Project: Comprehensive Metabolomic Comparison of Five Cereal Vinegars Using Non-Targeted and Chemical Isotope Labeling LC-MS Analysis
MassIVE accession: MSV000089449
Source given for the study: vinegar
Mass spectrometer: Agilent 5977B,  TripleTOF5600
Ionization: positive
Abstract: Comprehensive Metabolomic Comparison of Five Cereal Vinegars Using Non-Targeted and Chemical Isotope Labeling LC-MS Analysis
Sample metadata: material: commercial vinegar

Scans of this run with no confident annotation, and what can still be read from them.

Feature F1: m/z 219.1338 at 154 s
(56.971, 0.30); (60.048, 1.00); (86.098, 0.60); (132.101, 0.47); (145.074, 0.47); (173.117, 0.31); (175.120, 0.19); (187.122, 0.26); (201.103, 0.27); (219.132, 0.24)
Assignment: Best ion formula, uncertain: C9H19N2O4+.

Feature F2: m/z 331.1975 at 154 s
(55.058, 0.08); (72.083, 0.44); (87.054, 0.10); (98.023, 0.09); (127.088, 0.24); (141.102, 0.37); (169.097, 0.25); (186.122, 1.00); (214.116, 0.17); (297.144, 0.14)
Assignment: Best ion formula, uncertain: C14H27N4O5+. Another ion of the same compound would help confirm this.

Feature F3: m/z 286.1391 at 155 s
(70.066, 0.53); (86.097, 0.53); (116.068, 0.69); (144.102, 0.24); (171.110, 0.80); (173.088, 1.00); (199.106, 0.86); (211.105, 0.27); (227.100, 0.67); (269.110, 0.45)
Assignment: Small ions: 86.097 C5H12N+, 70.066 C4H8N+.
